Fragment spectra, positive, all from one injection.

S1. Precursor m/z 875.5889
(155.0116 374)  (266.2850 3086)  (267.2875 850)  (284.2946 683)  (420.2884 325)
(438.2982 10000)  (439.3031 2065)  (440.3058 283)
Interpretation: Probably LPE O-16:1, C21H44NO6P, as [2M+H]+. This ion alone may not settle the call. tR 294 s.

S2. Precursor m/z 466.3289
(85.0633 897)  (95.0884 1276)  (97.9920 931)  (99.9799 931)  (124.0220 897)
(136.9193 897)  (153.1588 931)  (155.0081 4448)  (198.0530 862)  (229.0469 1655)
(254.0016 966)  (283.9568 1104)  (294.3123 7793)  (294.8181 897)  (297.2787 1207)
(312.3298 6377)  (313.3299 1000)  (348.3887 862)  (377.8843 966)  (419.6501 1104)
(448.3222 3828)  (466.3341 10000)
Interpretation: Unknown. tR 338 s.

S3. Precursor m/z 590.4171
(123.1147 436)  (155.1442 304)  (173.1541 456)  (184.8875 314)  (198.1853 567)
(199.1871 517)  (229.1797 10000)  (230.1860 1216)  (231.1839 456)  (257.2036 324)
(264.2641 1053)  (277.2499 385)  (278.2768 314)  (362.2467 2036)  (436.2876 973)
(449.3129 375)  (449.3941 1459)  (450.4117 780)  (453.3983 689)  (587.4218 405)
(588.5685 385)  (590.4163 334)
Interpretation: Fragments: 449.3941 C29H53O3+, 362.2467 C18H37NO4P+, 229.1797 C13H25O3+, 198.1853 C12H24NO+, 173.1541 C10H21O2+. A weak lead: PE O-26:2, C31H60NO7P, [M+H]+. tR 431 s.

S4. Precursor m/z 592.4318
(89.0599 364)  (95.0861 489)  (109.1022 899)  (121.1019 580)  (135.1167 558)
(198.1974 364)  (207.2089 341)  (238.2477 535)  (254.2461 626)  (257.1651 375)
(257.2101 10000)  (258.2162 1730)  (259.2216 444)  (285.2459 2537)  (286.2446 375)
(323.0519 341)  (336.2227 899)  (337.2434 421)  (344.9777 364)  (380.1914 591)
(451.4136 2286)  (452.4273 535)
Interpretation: Assigned ions: 451.4136 C29H55O3+, 257.2101 C15H29O3+, 254.2461 C16H32NO+, 121.1019 C9H13+. Best ion formula, uncertain: C31H63NO7P+. Likely class: Glycerophospholipids. tR 480 s.

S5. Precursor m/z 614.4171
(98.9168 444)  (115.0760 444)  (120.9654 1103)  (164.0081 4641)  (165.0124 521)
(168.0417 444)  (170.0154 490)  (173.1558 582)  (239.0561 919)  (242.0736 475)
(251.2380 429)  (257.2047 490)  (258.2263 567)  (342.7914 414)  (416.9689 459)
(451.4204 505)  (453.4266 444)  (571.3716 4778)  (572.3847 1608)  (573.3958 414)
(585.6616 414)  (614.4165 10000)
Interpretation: Peaks explained: 571.3716 C29H57NaO7P+, 453.4266 C29H57O3+, 251.2380 C17H31O+, 164.0081 C2H8NNaO4P+, 115.0760 C6H11O2+. Ion C31H62NNaO7P+, likely [M+Na]+ of C31H62NO7P; structure open. Likely class: Glycerophospholipids. tR 486 s.

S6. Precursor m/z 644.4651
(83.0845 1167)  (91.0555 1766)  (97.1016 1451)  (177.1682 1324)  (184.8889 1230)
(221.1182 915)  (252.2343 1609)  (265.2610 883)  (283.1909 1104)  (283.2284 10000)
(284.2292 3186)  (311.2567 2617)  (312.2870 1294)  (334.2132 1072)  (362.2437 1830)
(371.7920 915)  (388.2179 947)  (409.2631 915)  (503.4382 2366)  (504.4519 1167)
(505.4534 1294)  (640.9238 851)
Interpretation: Peaks explained: 362.2437 C18H37NO4P+, 312.2870 C19H38NO2+, 311.2567 C19H35O3+, 97.1016 C7H13+. Best ion formula, uncertain: C35H67NO7P+. Likely class: Glycerophospholipids. tR 513 s.

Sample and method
Source given for the study: Homo sapiens
MS platform: maXis
Study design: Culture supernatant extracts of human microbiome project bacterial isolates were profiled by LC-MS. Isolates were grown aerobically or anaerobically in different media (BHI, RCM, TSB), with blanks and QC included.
Strain: Fusobacterium nucleatum CTI-06
Material: culture supernatant
Medium: tryptic soy broth
Setting: anaerobic
Extract: SPE, 100% methanol elution
Method: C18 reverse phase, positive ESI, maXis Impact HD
Title: HMP cultures full set
Tags: bacteria, cultures, gut
Accession: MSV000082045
